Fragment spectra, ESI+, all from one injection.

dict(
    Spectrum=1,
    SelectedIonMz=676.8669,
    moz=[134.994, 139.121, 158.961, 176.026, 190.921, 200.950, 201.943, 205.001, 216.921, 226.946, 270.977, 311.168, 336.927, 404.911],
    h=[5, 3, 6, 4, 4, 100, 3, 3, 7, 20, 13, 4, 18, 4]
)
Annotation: Likely inorganic or metal-containing ion. It comes off at 557 s.

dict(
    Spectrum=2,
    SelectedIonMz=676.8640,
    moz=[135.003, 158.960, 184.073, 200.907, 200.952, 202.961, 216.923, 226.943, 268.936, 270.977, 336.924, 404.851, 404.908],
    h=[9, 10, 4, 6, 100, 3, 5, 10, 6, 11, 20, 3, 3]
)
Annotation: Likely inorganic or metal-containing ion. It comes off at 558 s.

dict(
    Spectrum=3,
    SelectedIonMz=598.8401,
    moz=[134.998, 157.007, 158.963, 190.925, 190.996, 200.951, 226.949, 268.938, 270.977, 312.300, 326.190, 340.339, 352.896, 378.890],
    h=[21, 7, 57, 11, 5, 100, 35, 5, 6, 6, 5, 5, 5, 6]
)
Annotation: Likely inorganic or metal-containing ion. It comes off at 559 s.

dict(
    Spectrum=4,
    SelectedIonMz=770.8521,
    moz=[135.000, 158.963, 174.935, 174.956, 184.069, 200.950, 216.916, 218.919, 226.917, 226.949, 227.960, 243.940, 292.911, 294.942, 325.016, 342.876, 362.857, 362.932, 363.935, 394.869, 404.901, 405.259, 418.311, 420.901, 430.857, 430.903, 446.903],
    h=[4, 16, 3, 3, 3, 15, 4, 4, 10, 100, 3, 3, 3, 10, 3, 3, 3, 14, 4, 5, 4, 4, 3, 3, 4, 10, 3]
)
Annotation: Reads as salt cluster ion (C11H7O18F6Na10+). A better scan would help confirm this. It comes off at 559 s.

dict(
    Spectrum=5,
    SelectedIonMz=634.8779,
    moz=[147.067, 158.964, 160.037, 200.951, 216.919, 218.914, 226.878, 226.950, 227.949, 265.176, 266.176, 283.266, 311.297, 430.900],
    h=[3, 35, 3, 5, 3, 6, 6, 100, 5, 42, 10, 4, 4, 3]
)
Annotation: Likely inorganic or metal-containing ion. It comes off at 560 s.

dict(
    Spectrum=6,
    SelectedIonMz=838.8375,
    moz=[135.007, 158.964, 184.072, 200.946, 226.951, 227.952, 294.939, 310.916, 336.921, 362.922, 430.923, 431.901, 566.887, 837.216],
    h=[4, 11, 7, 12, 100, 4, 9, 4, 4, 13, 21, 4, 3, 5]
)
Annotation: Reads as salt cluster ion (C12H8O20F6Na11+). It comes off at 561 s.

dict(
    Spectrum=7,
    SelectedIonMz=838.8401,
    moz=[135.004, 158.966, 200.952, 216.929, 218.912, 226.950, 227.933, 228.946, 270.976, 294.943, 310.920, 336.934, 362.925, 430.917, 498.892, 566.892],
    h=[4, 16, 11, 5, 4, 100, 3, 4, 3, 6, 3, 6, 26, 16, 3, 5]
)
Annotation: Reads as salt cluster ion (C12H8O20F6Na11+). It comes off at 562 s.

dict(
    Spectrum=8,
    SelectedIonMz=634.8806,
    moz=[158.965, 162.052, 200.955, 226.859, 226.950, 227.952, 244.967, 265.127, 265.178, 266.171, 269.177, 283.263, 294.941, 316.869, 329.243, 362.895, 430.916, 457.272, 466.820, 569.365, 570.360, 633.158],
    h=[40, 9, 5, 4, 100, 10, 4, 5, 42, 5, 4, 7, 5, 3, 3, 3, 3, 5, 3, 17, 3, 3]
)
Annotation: Likely inorganic or metal-containing ion. A better scan would help confirm this. It comes off at 563 s.

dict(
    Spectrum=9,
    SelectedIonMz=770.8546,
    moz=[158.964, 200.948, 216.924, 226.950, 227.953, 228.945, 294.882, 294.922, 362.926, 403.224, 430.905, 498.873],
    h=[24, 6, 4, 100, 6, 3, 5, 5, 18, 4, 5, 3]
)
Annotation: Reads as salt cluster ion (C11H7O18F6Na10+). A better scan would help confirm this. It comes off at 564 s.

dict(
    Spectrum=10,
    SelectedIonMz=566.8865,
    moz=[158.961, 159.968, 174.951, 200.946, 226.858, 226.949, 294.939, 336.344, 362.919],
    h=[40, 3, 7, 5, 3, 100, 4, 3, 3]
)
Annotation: Likely inorganic or metal-containing ion. It comes off at 565 s.

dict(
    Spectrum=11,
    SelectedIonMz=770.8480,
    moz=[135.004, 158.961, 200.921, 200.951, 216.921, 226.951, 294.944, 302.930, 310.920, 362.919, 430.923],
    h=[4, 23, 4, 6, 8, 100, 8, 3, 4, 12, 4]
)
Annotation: Reads as salt cluster ion (C11H7O18F6Na10+). It comes off at 567 s.

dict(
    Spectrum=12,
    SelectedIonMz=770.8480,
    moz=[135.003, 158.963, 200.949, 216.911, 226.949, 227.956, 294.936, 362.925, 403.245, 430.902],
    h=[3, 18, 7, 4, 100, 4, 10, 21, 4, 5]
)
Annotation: Reads as salt cluster ion (C11H7O18F6Na10+). It comes off at 578 s.

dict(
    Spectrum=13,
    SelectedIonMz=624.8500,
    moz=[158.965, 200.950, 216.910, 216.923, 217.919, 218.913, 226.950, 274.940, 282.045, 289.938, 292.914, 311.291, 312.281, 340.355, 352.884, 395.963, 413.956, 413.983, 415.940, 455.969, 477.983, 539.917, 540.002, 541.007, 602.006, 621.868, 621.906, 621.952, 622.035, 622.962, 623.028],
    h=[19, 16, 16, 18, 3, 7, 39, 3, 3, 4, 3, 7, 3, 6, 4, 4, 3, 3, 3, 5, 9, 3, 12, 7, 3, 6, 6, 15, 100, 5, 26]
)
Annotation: Likely inorganic or metal-containing ion. A better scan would help confirm this. It comes off at 580 s.

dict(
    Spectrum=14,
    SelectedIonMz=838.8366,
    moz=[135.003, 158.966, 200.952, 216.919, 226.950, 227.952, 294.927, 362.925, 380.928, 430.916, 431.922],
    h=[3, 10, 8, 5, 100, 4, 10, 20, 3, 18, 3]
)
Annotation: Reads as salt cluster ion (C12H8O20F6Na11+). It comes off at 583 s.

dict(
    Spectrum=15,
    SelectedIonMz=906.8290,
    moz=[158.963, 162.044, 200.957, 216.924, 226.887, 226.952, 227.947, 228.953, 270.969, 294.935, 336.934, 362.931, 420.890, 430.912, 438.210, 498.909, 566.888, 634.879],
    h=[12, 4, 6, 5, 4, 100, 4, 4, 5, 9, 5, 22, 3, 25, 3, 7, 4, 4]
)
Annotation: Reads as salt cluster ion (C13H13O26Na14+). It comes off at 584 s.

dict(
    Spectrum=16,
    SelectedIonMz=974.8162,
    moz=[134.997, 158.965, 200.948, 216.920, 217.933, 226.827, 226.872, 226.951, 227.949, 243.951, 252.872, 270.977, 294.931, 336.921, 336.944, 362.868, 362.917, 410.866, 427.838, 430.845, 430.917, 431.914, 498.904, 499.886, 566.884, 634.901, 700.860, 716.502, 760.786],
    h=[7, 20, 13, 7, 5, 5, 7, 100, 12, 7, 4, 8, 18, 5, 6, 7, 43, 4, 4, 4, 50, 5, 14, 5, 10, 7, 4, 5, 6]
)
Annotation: Reads as salt cluster ion (C14H14O28Na15+). It comes off at 587 s.

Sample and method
MS platform: maXis
Run details: run type: blank; method: positive mode LC-MS/MS, maXis
Data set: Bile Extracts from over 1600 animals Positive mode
